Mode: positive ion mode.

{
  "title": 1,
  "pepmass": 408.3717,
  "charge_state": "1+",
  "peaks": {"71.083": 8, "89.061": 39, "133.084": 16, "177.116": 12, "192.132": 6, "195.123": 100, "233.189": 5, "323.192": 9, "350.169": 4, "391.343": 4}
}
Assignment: [M+NH4]+ of C22H46O5; a weak lead is 2-[2-[2-(2-tetradecoxyethoxy)ethoxy]ethoxy]ethanol, CCCCCCCCCCCCCCOCCOCCOCCOCCO or something close to it. This scan alone may not settle the call. Eluted at 244 s.
Possible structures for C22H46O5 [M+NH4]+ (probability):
- 2-[2-[2-(2-tetradecoxyethoxy)ethoxy]ethoxy]ethanol, CCCCCCCCCCCCCCOCCOCCOCCOCCO (59%)
- other (41%)

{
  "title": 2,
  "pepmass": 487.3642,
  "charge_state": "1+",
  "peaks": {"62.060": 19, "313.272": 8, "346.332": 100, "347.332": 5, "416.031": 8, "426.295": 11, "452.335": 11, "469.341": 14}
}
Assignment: Composition C25H52NaO7+; not identified further. Another ion of the same compound would help confirm this. Eluted at 250 s.

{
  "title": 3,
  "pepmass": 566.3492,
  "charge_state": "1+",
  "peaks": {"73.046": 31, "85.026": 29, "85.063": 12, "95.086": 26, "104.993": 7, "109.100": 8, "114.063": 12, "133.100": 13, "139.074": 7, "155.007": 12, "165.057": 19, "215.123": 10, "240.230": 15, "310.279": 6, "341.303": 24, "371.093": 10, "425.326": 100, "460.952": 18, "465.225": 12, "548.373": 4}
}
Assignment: Losses from the precursor: C2H8NO4P to 425.326. Small ions: 133.100 C10H13+, 95.086 C7H11+. Eluted at 252 s.

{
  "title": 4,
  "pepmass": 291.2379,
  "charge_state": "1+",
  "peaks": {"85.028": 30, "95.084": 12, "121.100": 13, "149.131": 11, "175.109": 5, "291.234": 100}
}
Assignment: Small ions: 85.028 C4H5O2+. Eluted at 255 s.

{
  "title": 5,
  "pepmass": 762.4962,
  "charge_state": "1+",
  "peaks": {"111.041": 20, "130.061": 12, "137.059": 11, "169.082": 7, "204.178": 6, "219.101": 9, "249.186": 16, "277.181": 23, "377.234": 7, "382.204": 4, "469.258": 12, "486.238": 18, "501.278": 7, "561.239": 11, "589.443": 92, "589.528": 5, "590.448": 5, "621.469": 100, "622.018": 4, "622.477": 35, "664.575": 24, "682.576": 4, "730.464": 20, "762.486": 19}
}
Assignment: Losses from the precursor: CH4O to 730.464, C2H8NO4P to 621.469. Peaks explained: 621.469 C37H65O7+, 589.443 C36H61O6+. Tentative composition C39H73NO11P+. Class: Glycerophospholipids. Eluted at 267 s.

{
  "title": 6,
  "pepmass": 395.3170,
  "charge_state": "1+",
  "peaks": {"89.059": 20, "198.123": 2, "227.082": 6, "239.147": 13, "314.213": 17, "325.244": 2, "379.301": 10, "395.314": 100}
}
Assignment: [M+Na]+ of C22H44O4; a weak lead is 2-(2-hydroxyethoxy)ethyl octadecanoate, CCCCCCCCCCCCCCCCCC(=O)OCCOCCO or something close to it. Eluted at 276 s.

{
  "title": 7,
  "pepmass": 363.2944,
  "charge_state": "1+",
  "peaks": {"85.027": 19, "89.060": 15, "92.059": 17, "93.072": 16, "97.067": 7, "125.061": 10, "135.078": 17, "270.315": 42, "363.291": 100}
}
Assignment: Small ions: 125.061 C7H9O2+, 89.060 C4H9O2+. Eluted at 278 s.

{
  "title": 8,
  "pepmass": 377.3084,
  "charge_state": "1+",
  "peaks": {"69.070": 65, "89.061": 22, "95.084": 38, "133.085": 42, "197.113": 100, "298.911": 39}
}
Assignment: Tentative composition C24H41O3+. Another ion of the same compound would help confirm this. Eluted at 279 s.

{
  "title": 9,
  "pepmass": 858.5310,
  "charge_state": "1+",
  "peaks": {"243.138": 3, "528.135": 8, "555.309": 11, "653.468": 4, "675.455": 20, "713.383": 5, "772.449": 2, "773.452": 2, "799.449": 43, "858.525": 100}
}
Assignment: Losses from the precursor: C3H9N to 799.449. Main product ions: 799.449 C43H69NaO10P+, 555.309 C29H48O8P+, 243.138 C16H19O2+. Tentative composition C46H78NNaO10P+. Eluted at 285 s.
Possible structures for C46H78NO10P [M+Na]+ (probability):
- CCCc1oc(CCCCCCCCC(=O)OCC(COP(=O)([O-])OCC[N+](C)(C)C)OC(=O)CCCC=CCC=CCC=CCC=CCCCCCO)c(C)c1C (8%)
- CCCc1oc(CCCCCCCCC(=O)OC(COC(=O)CCCC=CCC=CCC=CCC=CCC(O)CCC)COP(=O)([O-])OCC[N+](C)(C)C)c(C)c1C (4%)
- CCCc1oc(CCCCCCCCC(=O)OC(COC(=O)CCCC=CCC=CCC=CCC=CCCCCCO)COP(=O)([O-])OCC[N+](C)(C)C)c(C)c1C (4%)
- CCCc1oc(CCCCCCCCC(=O)OC(COC(=O)CCCC=CCC=CCC=CCC=CCCC(O)CC)COP(=O)([O-])OCC[N+](C)(C)C)c(C)c1C (4%)
- CCCc1oc(CCCCCCCCC(=O)OCC(COP(=O)([O-])OCC[N+](C)(C)C)OC(=O)CCCC=CCC=CCC=CCC=CCCC(O)CC)c(C)c1C (4%)
- other (76%)

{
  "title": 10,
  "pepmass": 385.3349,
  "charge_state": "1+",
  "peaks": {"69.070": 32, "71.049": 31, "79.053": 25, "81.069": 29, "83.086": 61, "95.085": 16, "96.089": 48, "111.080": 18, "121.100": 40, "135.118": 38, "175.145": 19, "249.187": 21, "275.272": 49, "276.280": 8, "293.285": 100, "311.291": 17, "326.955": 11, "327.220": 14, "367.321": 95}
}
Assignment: Losses from the precursor: H2O to 367.321. Tentatively the lipid MG 20:1 (C23H44O4, [M+H]+). Eluted at 294 s.

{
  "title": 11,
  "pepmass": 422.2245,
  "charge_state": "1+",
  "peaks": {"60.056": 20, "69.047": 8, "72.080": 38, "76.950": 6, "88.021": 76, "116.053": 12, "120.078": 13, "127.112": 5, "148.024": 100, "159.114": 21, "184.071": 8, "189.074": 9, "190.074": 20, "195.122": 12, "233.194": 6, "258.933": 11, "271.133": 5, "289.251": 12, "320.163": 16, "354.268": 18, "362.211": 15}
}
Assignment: Small ions: 72.080 C4H10N+. Candidate ion formulas, none certain: C19H36NO7S+ (score 0.13, explains 66%). Eluted at 295 s.

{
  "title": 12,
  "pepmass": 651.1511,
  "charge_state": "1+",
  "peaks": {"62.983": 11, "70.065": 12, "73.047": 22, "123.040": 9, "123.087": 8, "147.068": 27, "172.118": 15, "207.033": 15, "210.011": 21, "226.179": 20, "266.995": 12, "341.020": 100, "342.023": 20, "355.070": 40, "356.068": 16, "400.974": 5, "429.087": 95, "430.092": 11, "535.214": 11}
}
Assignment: Likely siloxane background ion. Eluted at 299 s.

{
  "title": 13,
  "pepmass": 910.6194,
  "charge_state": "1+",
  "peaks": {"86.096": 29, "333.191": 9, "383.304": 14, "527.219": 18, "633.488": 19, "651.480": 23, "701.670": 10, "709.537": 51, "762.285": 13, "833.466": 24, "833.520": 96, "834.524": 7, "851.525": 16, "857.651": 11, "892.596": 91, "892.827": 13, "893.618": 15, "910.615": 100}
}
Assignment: Losses from the precursor: H2O to 892.596. Small ions: 86.096 C5H12N+. Eluted at 303 s.

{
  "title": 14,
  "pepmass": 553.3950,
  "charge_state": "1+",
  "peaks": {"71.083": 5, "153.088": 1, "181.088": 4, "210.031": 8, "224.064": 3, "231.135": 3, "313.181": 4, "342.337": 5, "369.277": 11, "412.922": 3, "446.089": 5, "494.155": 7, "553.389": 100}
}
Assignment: Tentative composition C33H54NaO5+. Another ion of the same compound would help confirm this. Eluted at 309 s.

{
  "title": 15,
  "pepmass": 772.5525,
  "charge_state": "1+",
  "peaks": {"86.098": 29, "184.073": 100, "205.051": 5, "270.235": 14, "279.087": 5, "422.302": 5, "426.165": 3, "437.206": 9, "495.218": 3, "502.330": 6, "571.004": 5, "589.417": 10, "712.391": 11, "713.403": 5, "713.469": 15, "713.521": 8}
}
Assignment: Losses from the precursor: C3H9N to 713.469. Ion C42H79NO9P+, likely [M+H]+ of C42H78NO9P; structure open. Eluted at 316 s.

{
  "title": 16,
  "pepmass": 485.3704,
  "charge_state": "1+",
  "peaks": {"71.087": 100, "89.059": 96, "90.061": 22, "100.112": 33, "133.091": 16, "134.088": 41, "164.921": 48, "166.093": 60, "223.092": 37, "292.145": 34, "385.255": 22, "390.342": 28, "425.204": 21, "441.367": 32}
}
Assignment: Small ions: 100.112 C6H14N+, 89.059 C4H9O2+. Eluted at 319 s.

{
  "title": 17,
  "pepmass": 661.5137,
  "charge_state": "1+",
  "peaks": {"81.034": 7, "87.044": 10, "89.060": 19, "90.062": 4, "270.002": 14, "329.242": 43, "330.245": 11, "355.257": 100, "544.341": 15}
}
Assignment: Small ions: 89.060 C4H9O2+, 87.044 C4H7O2+, 81.034 C5H5O+. Eluted at 320 s.

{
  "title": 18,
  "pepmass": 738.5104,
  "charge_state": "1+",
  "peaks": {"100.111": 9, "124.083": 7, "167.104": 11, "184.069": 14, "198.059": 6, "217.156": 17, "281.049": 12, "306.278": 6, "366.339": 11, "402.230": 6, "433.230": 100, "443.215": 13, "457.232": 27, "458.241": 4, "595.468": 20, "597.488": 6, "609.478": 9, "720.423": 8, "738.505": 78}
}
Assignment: Tentative composition C41H73NO8P+. This scan alone may not settle the call. Eluted at 325 s.

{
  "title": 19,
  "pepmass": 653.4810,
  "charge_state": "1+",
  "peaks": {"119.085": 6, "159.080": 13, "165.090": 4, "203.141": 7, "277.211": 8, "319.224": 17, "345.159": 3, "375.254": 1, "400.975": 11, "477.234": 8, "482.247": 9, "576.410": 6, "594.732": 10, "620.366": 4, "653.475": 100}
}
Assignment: Tentative composition C39H66NaO6+. Another ion of the same compound would help confirm this. Eluted at 328 s.

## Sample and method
Instrument: 6560 Q-TOF LC/MS
Study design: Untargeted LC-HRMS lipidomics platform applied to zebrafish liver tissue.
Sample: run type: pooled QC
Project: Lipidomics of zebrafish liver tissues
Tags: lipidomics
MassIVE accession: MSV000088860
